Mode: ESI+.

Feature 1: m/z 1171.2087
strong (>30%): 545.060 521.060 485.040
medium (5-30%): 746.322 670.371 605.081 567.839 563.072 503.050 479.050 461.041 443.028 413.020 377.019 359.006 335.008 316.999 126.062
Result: Likely formula C30H22O12 ([2M+Na]+, ion C60H44NaO24+). Another ion of the same compound would help confirm this. Estimated probability 0.78. Eluted at 4.7 min.
Fragment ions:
  316.999 C7H9O14+
  335.008 C5H12NaO15+
  359.006 C7H12NaO15+
  443.028 C11H16NaO17+

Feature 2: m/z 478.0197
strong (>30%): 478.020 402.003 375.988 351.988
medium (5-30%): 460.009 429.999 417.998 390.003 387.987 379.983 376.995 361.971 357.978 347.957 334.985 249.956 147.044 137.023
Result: Precursor loses H2O to 460.009, C2H4O2 to 417.998. Eluted at 3.6 min.

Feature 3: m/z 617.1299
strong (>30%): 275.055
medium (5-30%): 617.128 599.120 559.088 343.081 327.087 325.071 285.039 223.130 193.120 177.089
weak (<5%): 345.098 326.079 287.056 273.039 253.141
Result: Ion formula probably C32H25O13+. Estimated probability 0.55. Eluted at 7.4 min.
Fragment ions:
  273.039 C14H9O6+
  275.055 C14H11O6+
  285.039 C15H9O6+
  287.056 C15H11O6+
  325.071 C18H13O6+
  327.087 C18H15O6+
  343.081 C18H15O7+
  345.098 C18H17O7+
  559.088 C29H19O12+
  599.120 C32H23O12+
  617.128 precursor

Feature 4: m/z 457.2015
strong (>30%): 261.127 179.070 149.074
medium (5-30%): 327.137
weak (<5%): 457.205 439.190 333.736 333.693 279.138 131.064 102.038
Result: Ranked ion formulas (unconfirmed): C21H33N2O7S+ 0.23. Eluted at 5.2 min.

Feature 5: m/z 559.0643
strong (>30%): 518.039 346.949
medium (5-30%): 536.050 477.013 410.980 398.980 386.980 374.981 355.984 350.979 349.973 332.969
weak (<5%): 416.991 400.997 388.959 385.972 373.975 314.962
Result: Reads as inorganic or metal-containing ion. Estimated probability 0.80. Eluted at 4.3 min.

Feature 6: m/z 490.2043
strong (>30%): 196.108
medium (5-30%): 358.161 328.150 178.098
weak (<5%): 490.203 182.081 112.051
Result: Ion formula probably C25H32NO9+. This scan alone may not settle the call. Eluted at 1.9 min.

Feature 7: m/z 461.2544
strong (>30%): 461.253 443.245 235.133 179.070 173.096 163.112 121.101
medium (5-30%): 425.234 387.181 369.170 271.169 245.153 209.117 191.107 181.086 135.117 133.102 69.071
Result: Ion formula probably C26H37O7+. Estimated probability 0.70. Eluted at 7.0 min.
Fragment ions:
  69.071 C5H9+
  121.101 C9H13+
  133.102 C10H13+
  135.117 C10H15+
  163.112 C11H15O+
  173.096 C12H13O+
  179.070 C10H11O3+
  181.086 C10H13O3+
  191.107 C12H15O2+
  209.117 C12H17O3+
  235.133 C14H19O3+
  245.153 C16H21O2+
  271.169 C18H23O2+
  387.181 C22H27O6+
  425.234 C26H33O5+
  443.245 C26H35O6+
  461.253 precursor

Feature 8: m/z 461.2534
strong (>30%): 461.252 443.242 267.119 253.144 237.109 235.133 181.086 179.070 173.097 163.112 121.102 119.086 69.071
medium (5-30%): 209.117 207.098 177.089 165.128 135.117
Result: Ion formula probably C26H37O7+. Estimated probability 0.85. Eluted at 7.7 min.
Fragment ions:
  69.071 C5H9+
  119.086 C9H11+
  121.102 C9H13+
  135.117 C10H15+
  163.112 C11H15O+
  165.128 C11H17O+
  173.097 C12H13O+
  179.070 C10H11O3+
  181.086 C10H13O3+
  209.117 C12H17O3+
  235.133 C14H19O3+
  253.144 C14H21O4+
  443.242 C26H35O6+
  461.252 precursor

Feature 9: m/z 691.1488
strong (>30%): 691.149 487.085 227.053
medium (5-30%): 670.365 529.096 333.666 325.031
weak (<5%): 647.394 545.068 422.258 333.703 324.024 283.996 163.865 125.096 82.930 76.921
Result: Likely formula C29H32O18 ([M+Na]+, ion C29H32NaO18+). Estimated probability 0.87. Eluted at 4.5 min.
Fragment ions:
  227.053 C8H12NaO6+
  325.031 C15H10NaO7+
  529.096 C23H22NaO13+
  691.149 precursor

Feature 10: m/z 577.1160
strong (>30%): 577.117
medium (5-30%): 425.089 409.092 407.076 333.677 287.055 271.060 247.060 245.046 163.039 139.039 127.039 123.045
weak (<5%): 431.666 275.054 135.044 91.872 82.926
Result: By mass alone: 139.039 C7H7O3+, 127.039 C6H7O3+, 123.045 C7H7O2+. Eluted at 4.2 min.

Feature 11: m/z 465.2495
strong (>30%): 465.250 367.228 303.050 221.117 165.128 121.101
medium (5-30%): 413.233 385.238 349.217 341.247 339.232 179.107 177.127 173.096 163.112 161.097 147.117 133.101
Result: By mass alone: 165.128 C11H17O+, 163.112 C11H15O+, 147.117 C11H15+, 133.101 C10H13+, 121.101 C9H13+. Eluted at 6.6 min.

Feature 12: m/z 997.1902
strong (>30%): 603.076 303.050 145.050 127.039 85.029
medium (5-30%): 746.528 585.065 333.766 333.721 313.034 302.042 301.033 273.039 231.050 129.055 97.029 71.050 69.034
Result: By mass alone: 129.055 C6H9O3+, 127.039 C6H7O3+, 97.029 C5H5O2+, 85.029 C4H5O2+, 71.050 C4H7O+, 69.034 C4H5O+. Eluted at 5.3 min.

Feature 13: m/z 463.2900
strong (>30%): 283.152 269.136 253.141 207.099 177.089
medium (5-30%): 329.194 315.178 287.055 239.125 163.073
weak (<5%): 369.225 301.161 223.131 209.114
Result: Ion formula probably C19H39N6O7+. Estimated probability 0.58. Eluted at 7.3 min.
Fragment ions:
  163.073 C6H7N6+
  177.089 C7H9N6+
  207.099 C8H11N6O+
  269.136 C9H21N2O7+
  283.152 C10H23N2O7+
  301.161 C11H21N6O4+
  315.178 C12H23N6O4+
  329.194 C13H25N6O4+

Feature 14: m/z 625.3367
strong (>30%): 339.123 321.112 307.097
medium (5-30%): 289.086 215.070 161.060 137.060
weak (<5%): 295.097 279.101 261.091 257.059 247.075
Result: Ranked ion formulas (unconfirmed): C36H49O9+ 0.78. If right, neutral C36H48O9, [M+H]+. If C36H49O9+: fragments: 339.123 C20H19O5+, 321.112 C20H17O4+, 307.097 C19H15O4+, 289.086 C19H13O3+, 215.070 C13H11O3+, 161.060 C10H9O2+, 137.060 C8H9O2+. Eluted at 8.0 min.

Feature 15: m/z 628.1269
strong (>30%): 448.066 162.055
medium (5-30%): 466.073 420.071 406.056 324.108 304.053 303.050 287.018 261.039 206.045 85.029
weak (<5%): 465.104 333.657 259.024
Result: Precursor loses C6H10O5 to 466.073. By mass alone: 85.029 C4H5O2+. Ranked ion formulas (unconfirmed): C22H31NO18P+ 0.25; C27H27NNaO15+ 0.14. Eluted at 3.8 min.

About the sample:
Organism: Hypericum perforatum
MS platform: Orbitrap Fusion
Sample metadata: setting: botanical garden, adult live plants; material: flower
Study: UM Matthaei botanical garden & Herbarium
